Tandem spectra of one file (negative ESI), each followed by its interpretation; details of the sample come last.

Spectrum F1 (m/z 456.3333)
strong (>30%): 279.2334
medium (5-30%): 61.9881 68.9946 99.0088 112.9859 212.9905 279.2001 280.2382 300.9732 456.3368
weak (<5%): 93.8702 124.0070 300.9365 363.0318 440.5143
Formula candidates: C25H46NO6- (score 0.37, explains 34%). Low-mass fragments fit 99.0088 C4H3O3-. Retention time: 4.6 min. Collision energy 28.

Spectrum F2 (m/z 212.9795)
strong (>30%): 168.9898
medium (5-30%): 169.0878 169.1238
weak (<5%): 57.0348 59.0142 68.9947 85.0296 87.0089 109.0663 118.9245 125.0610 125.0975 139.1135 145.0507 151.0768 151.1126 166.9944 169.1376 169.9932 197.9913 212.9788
[M-H]- of C4HF7O2; probably PFBA, O=C(O)C(F)(F)C(F)(F)C(F)(F)F or a near isomer. Confidence 0.85. Retention time: 4.7 min. Collision energy 28.
Peak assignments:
- 212.9788 C4F7O2- (precursor)
- 168.9898 C3F7-
Candidates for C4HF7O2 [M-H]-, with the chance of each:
- PFBA, O=C(O)C(F)(F)C(F)(F)C(F)(F)F 0.49
- other 0.51

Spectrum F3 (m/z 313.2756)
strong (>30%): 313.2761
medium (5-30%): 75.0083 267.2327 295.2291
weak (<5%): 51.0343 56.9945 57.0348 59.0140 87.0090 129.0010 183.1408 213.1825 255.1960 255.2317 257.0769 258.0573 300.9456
Best ion formula, uncertain: C19H37O3-. This scan alone may not settle the call. The spectrum may be mixed. Retention time: 4.6 min. Collision energy 28.

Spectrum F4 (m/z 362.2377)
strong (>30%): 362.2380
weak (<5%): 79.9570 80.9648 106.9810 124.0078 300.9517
[M-H]- of C18H37NO4S; probably Tau-C16:0, CCCCCCCCCCCCCCCC(=O)NCCS(=O)(=O)O or a near isomer. Confidence 0.81. Retention time: 4.7 min. Collision energy 28.
Peak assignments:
- 362.2380 C18H36NO4S- (precursor)
- 124.0078 C2H6NO3S-
- 106.9810 C2H3O3S-
- 80.9648 HO3S-
Candidates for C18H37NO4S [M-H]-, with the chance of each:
- Tau-C16:0, CCCCCCCCCCCCCCCC(=O)NCCS(=O)(=O)O 0.81
- other 0.19

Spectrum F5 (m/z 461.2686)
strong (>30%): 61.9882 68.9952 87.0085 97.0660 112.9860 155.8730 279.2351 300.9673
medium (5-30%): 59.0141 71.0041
Best ion formula, uncertain: C23H42O7P-. This scan alone may not settle the call. Much of the strong signal is not assigned to this ion. Retention time: 4.8 min. Collision energy 28.

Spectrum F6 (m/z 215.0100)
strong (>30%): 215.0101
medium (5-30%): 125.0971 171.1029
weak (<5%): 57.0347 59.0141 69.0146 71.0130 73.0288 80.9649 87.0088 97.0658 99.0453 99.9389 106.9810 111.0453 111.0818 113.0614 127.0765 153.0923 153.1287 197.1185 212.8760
Low-mass fragments fit 111.0453 C6H7O2-, 99.0453 C5H7O2-, 87.0088 C3H3O3-, 59.0141 C2H3O2-, 57.0347 C3H5O-. The spectrum may be mixed. Retention time: 4.6 min. Collision energy 28.

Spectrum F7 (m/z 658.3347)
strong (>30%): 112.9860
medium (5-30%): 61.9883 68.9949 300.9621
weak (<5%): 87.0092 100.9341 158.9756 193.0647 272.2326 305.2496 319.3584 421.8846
Best ion formula, uncertain: C30H54NNaO11P-. This ion alone may not settle the call. Confidence 0.51. Retention time: 4.7 min. Collision energy 28.
Peak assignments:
- 112.9860 C2H2NaO4-
- 68.9949 CH2NaO2-

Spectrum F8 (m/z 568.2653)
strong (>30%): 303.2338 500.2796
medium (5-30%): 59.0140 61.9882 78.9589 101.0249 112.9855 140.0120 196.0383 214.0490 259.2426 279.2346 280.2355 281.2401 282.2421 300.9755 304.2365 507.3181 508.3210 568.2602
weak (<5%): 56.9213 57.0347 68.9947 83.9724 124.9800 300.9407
Low-mass fragments fit 101.0249 C4H5O3-, 59.0140 C2H3O2-. Retention time: 4.5 min. Collision energy 28.

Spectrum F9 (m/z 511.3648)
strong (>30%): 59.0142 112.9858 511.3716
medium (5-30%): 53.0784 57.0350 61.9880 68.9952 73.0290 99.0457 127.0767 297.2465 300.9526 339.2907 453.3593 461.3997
Low-mass fragments fit 127.0767 C7H11O2-, 99.0457 C5H7O2-, 59.0142 C2H3O2-, 57.0350 C3H5O-. Retention time: 4.7 min. Collision energy 28.

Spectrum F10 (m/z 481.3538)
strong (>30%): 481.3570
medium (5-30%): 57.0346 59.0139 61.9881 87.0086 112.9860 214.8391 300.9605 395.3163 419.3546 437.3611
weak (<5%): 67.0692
Best ion formula, uncertain: C28H49O6-. This scan alone may not settle the call. Retention time: 4.5 min. Collision energy 28.

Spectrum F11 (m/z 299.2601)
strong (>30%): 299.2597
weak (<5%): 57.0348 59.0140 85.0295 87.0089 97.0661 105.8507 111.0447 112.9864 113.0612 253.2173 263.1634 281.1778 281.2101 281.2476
Best ion formula, uncertain: C18H35O3-. Confidence 0.80. The spectrum may be mixed. Retention time: 4.8 min. Collision energy 28.
Peak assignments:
- 299.2597 C18H35O3- (precursor)
- 253.2173 C16H29O2-
- 113.0612 C6H9O2-
- 111.0447 C6H7O2-
- 97.0661 C6H9O-
- 87.0089 C3H3O3-
- 85.0295 C4H5O2-
- 59.0140 C2H3O2-
- 57.0348 C3H5O-

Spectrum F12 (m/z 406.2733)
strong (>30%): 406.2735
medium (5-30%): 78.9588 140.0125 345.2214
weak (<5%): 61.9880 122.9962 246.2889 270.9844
Best ion formula, uncertain: C20H41NO5P-. Confidence 0.89. Retention time: 4.7 min. Collision energy 28.
Peak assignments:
- 406.2735 C20H41NO5P- (precursor)
- 345.2214 C18H34O4P-
- 140.0125 C2H7NO4P-
- 78.9588 O3P-

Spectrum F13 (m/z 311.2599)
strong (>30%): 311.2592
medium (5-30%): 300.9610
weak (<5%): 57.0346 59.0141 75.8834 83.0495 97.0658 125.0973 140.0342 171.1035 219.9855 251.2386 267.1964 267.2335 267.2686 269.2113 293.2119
Best ion formula, uncertain: C19H35O3-. The spectrum may be mixed. Retention time: 4.4 min. Collision energy 28.

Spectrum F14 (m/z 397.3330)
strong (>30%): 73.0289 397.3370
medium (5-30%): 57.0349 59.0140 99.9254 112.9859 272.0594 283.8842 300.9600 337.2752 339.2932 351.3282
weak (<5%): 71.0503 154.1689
Low-mass fragments fit 71.0503 C4H7O-, 59.0140 C2H3O2-, 57.0349 C3H5O-. The spectrum may be mixed. Retention time: 4.8 min. Collision energy 28.

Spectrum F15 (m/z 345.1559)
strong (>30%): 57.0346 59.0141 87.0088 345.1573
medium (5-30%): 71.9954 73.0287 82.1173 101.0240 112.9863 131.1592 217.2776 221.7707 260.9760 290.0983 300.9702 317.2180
Best ion formula, uncertain: C16H25O8-. Retention time: 4.6 min. Collision energy 28.

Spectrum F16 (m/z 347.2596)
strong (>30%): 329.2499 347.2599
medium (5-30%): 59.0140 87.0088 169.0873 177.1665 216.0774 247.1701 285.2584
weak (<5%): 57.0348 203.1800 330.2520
Probably FA 22:4;O, C22H36O3, as [M-H]-. Confidence 0.71. Retention time: 4.7 min. Collision energy 28.
Peak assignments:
- 347.2599 C22H35O3- (precursor)
- 329.2499 C22H33O2-
- 285.2584 C21H33-
- 247.1701 C16H23O2-
- 203.1800 C15H23-
- 169.0873 C9H13O3-
- 87.0088 C3H3O3-
- 59.0140 C2H3O2-
- 57.0348 C3H5O-

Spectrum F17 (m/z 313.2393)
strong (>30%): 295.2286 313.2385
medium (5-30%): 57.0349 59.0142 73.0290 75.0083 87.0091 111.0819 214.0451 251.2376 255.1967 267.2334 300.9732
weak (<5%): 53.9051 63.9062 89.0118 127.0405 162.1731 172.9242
Best ion formula, uncertain: C18H33O4-. Confidence 0.83. The spectrum may be mixed. Retention time: 4.6 min. Collision energy 28.
Peak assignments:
- 313.2385 C18H33O4- (precursor)
- 295.2286 C18H31O3-
- 267.2334 C17H31O2-
- 255.1967 C15H27O3-
- 251.2376 C17H31O-
- 127.0405 C6H7O3-
- 111.0819 C7H11O-
- 87.0091 C3H3O3-
- 75.0083 C2H3O3-
- 73.0290 C3H5O2-
- 59.0142 C2H3O2-
- 57.0349 C3H5O-

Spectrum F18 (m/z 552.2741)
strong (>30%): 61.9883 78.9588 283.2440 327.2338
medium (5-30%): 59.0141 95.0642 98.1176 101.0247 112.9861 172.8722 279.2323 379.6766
Low-mass fragments fit 101.0247 C4H5O3-, 59.0141 C2H3O2-. Retention time: 4.4 min. Collision energy 28.

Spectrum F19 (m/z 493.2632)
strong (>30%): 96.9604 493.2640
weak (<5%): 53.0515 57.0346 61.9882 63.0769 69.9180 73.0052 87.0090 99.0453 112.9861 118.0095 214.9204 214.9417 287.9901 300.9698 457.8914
Ion C27H41O6S-, likely [M-H]- of C27H42O6S; structure open. Likely class: Steroids and steroid derivatives. Confidence 0.80. Retention time: 4.4 min. Collision energy 28.
Peak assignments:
- 493.2640 C27H41O6S- (precursor)
- 96.9604 HO4S-
- 87.0090 C3H3O3-
- 57.0346 C3H5O-
Candidates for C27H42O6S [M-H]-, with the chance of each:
- CC(C)=CC(=O)CC(C)C1CCC2C3CC(O)C4CC(OS(=O)(=O)O)CCC4(C)C3=CCC12C 0.22
- CC(C)=CCCC(C)C1CCC2C3CC=C4CC(OS(=O)(=O)O)CCC4(C(=O)O)C3CCC12C 0.08
- CC(C=CCC(C)C1CCC2C3=CC(=O)C4CC(O)CCC4(C)C3CCC21C)COS(=O)(=O)O 0.04
- other 0.66

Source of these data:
Organism: Mus musculus
Instrument: Thermo Q Exactive HF hybrid Orbitrap
Study design: Lipidomics of liver from wild-type and Cyp2c44 knockout mice on standard chow, testing whether loss of the epoxygenase changes hepatic lipid and fatty acid levels. Liver homogenates were analysed in positive and negative ionisation modes.
Sample: medium: standard chow diet; material: liver
Study: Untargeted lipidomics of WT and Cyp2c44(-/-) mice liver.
